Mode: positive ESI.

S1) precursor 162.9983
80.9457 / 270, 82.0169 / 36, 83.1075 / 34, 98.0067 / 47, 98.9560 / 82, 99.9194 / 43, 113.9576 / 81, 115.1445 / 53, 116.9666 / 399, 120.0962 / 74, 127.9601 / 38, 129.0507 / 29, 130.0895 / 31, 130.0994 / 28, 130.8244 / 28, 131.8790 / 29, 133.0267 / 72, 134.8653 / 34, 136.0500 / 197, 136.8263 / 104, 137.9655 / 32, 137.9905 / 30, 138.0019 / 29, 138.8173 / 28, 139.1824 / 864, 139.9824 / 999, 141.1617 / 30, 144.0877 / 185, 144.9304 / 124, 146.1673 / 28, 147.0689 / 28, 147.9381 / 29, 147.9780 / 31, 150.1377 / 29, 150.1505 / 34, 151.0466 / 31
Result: Reads as inorganic or metal-containing ion. (p = 0.80). RT = 4.7 min

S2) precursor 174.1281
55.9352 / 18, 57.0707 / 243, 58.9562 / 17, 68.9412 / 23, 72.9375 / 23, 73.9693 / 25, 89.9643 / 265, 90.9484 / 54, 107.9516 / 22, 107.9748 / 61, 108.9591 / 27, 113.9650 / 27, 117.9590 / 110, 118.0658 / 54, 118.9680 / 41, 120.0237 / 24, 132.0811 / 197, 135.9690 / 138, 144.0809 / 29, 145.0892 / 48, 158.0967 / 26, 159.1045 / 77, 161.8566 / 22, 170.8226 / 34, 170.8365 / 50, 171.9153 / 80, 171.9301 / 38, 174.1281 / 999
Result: Ion formula C12H16N+; adduct and structure open. RT = 4.7 min

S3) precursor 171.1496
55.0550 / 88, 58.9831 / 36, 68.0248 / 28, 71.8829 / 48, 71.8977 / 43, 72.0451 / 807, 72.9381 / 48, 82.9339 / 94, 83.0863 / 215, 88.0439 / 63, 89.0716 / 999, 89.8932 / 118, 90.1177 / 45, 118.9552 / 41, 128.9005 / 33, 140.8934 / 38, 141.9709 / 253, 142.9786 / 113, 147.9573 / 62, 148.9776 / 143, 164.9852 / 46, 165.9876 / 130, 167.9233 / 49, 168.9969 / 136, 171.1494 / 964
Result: C9H19N2O+; most likely C9H18N2O as [M+H]+. No structure assigned. This scan alone may not settle the call. (p = 0.85). RT = 4.7 min.
Structure candidates for C9H18N2O [M+H]+, most likely first: 3-Cyclohexyl-1,1-dimethylurea, CN(C)C(=O)NC1CCCCC1 (26%); other (74%)
Peak assignments: 55.0550 C4H7+; 72.0451 C3H6NO+ (loss of C6H13N); 83.0863 C6H11+ (loss of C3H8N2O); 89.0716 C3H9N2O+ (loss of C6H10); 171.1494 C9H19N2O+ precursor

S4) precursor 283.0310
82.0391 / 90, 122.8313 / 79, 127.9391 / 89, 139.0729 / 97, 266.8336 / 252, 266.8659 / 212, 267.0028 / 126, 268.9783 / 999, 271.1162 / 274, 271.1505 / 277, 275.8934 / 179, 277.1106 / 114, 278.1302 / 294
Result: Reads as inorganic or metal-containing ion. (p = 0.80). RT = 4.8 min

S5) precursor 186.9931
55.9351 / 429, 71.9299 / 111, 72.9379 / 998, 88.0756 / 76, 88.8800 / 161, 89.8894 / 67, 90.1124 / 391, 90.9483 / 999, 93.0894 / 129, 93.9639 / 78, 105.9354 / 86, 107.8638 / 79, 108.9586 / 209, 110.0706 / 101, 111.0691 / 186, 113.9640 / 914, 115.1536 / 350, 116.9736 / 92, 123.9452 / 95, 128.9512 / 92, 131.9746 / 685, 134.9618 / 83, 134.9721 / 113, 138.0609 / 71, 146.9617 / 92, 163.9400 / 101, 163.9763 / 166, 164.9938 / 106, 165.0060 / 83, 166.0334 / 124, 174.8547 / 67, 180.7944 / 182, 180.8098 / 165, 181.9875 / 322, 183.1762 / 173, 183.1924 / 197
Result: Reads as inorganic or metal-containing ion. (p = 0.80). RT = 4.9 min

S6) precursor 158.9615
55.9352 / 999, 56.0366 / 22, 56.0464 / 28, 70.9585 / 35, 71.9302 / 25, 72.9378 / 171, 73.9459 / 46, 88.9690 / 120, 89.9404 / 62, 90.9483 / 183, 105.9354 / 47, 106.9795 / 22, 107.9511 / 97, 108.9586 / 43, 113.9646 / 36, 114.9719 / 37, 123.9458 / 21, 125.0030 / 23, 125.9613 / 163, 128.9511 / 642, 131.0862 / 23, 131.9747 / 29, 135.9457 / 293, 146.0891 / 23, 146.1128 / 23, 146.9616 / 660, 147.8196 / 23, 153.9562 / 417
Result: Reads as inorganic or metal-containing ion. (p = 0.80). RT = 4.9 min

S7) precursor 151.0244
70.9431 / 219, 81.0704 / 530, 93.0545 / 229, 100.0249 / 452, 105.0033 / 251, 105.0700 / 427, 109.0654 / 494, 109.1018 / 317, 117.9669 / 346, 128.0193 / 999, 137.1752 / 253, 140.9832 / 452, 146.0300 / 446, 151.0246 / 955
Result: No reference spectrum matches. Formula: undetermined. RT = 4.9 min

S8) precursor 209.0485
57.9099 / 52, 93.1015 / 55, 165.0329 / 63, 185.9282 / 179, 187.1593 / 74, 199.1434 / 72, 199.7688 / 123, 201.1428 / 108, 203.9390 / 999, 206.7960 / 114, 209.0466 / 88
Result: Reads as inorganic or metal-containing ion. This scan alone may not settle the call. (p = 0.78). RT = 4.9 min

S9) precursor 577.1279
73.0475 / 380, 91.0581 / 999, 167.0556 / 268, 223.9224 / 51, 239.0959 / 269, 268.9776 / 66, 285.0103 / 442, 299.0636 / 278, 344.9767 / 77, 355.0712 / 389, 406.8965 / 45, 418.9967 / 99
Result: Reads as siloxane background ion. (p = 0.95). RT = 5.0 min

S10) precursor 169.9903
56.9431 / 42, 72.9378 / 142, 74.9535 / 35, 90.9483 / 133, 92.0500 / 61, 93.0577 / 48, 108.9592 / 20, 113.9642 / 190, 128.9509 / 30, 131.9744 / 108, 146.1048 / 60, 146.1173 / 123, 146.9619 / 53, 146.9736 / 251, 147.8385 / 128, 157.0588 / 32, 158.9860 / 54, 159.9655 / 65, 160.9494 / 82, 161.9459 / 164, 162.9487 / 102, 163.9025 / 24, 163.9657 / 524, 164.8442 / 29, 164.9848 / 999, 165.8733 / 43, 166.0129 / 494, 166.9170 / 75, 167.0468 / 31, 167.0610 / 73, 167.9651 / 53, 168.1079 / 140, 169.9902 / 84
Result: Reads as inorganic or metal-containing ion. (p = 0.80). RT = 5.0 min

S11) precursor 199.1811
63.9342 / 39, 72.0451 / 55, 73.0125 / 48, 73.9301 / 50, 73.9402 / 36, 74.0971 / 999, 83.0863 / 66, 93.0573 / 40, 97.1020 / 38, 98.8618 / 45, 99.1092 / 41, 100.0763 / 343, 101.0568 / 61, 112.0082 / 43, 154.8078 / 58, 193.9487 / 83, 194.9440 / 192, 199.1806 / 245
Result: Ion formula probably C11H23N2O+. The call may need more than this one scan. (p = 0.84). RT = 5.0 min.
Structure candidates for C11H22N2O [M+H]+, most likely first: 3-cyclohexyl-1,1-diethylurea, CCN(CC)C(=O)NC1CCCCC1 (14%); other (86%)
Peak assignments: 72.0451 C3H6NO+; 74.0971 C4H12N+; 83.0863 C6H11+; 100.0763 C5H10NO+ (loss of C6H13N); 199.1806 C11H23N2O+ precursor

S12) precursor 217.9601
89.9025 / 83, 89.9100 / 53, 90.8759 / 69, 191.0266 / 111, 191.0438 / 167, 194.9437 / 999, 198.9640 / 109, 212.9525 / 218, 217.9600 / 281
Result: Reads as inorganic or metal-containing ion. (p = 0.65). RT = 5.1 min

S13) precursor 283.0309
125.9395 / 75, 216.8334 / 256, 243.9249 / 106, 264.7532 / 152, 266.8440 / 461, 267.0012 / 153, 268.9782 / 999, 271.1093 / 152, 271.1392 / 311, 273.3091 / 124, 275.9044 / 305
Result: Reads as inorganic or metal-containing ion. (p = 0.80). RT = 5.2 min

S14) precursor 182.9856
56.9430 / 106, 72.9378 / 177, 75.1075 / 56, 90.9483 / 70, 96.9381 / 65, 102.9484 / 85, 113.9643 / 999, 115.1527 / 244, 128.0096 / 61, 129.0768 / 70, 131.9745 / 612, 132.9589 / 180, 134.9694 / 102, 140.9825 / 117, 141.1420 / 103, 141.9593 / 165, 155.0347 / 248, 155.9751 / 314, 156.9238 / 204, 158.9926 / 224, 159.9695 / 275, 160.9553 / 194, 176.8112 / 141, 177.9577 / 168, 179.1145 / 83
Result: Reads as inorganic or metal-containing ion. (p = 0.80). RT = 5.2 min

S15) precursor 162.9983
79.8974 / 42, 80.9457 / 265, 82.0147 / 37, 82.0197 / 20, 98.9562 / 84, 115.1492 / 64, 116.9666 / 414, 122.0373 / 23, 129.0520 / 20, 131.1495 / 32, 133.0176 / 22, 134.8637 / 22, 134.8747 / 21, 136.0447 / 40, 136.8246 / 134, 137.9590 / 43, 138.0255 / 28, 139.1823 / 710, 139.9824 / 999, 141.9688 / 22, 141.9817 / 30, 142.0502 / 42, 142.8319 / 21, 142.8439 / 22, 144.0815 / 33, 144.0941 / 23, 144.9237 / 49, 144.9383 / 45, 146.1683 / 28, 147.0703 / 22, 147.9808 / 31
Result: Reads as inorganic or metal-containing ion. (p = 0.80). RT = 5.5 min

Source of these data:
MS platform: Q Exactive HF
Study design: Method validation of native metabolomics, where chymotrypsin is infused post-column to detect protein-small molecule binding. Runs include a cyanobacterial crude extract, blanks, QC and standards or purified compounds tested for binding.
Run type: standard
Title: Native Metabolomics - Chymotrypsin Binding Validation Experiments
